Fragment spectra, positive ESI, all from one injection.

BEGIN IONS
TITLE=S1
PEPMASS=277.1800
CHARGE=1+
71.086 13 C5H11+
80.948 44
81.070 16 C6H9+
85.101 9 C6H13+
89.060 26
90.977 12
95.086 10 C7H11+
109.065 8 C7H9O+
115.076 8 C6H11O2+
135.117 12 C10H15+
137.060 100 C8H9O2+
138.064 9
149.024 15 C8H5O3+
219.057 17
END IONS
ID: Tentatively shogaol, CCCCCC=CC(=O)CCc1ccc(O)c(OC)c1 or a related isomer (C17H24O3, [M+H]+). Estimated probability 0.59. It comes off at 5.0 min.
Possible structures for C17H24O3 [M+H]+ (probability): shogaol, CCCCCC=CC(=O)CCc1ccc(O)c(OC)c1 0.21 | 2-(4-hydroxyphenyl)ethenyl nonanoate, CCCCCCCCC(=O)OC=Cc1ccc(O)cc1 0.05 | not listed 0.74

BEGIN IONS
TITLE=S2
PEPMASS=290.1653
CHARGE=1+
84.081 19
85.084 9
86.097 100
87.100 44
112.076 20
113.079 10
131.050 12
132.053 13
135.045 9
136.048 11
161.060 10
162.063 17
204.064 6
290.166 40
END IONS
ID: Fragments with one fitting formula: 86.097 C5H12N+, 84.081 C5H10N+. Commonly read as 86.097 (leucine or isoleucine immonium), 84.081 (lysine or pipecolate immonium), though other structures fit. It comes off at 4.6 min.

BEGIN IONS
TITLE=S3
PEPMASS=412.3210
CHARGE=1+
84.081 19 C5H10N+
109.102 11 C8H13+
112.076 100 C6H10NO+
123.081 18 C8H11O+
124.112 13 C8H14N+
147.081 22 C10H11O+
151.076 12 C9H11O2+
161.133 30 C12H17+
255.210 37
273.222 43 C19H29O+
277.216 16
288.124 49
395.293 17
412.322 42 C27H42NO2+ (precursor)
END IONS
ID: Ion formula probably C27H42NO2+. Estimated probability 0.84. It comes off at 3.6 min.

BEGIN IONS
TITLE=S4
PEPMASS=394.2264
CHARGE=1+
67.055 31 C5H7+
69.070 21 C5H9+
70.066 31
81.070 38 C6H9+
93.070 19 C7H9+
95.086 37 C7H11+
97.101 51 C7H13+
109.102 22 C8H13+
121.102 20 C9H13+
125.097 45 C8H13O+
171.102 43 C9H15O3+
189.113 96 C9H17O4+
277.216 100
295.227 28 C18H31O3+ (H5NO3S lost)
END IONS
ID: Ion formula C18H36NO6S+; adduct and structure open. A better scan would help confirm this. Estimated probability 0.95. It comes off at 3.9 min.

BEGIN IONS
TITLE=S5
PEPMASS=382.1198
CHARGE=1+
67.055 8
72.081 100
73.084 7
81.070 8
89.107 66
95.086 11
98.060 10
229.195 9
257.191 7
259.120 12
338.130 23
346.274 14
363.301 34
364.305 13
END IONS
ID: Losses from the precursor: CO2 to 338.130. Fragments with one fitting formula: 98.060 C5H8NO+, 95.086 C7H11+, 89.107 C4H13N2+, 81.070 C6H9+, 72.081 C4H10N+, 67.055 C5H7+. It comes off at 3.5 min.

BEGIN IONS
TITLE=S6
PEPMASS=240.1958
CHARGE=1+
69.070 5 C5H9+
81.070 6 C6H9+
89.060 8
91.054 9 C7H7+
95.086 4
100.112 10 C6H14N+
110.061 5 C6H8NO+
121.102 4 C9H13+
123.081 7 C8H11O+
159.970 4
180.175 5 C12H22N+ (C2H4O2 lost)
208.170 100 C13H22NO+ (CH4O lost)
209.174 11
240.196 7 C14H26NO2+ (precursor)
END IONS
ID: Likely formula C14H25NO2 ([M+H]+, ion C14H26NO2+). Estimated probability 0.84. It comes off at 4.5 min.

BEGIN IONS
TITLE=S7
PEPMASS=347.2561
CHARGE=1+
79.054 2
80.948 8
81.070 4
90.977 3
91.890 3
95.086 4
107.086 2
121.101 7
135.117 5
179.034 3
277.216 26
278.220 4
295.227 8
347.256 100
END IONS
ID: Fragments with one fitting formula: 135.117 C10H15+, 121.101 C9H13+, 107.086 C8H11+, 95.086 C7H11+, 81.070 C6H9+, 79.054 C6H7+. It comes off at 4.4 min.

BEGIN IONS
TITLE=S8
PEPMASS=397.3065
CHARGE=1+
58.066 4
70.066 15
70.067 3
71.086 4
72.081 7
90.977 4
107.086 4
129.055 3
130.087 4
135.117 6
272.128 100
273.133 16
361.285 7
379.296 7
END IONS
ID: Ion formula probably C22H41N2O4+. A better scan would help confirm this. Some main peaks are unassigned, so the spectrum may be mixed. It comes off at 3.7 min.

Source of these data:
Organism: Homo sapiens
Acquired on: Q Exactive
Preparation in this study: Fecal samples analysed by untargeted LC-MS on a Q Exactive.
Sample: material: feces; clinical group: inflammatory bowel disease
Study: IBD Stool Samples Metabolomics
Keywords: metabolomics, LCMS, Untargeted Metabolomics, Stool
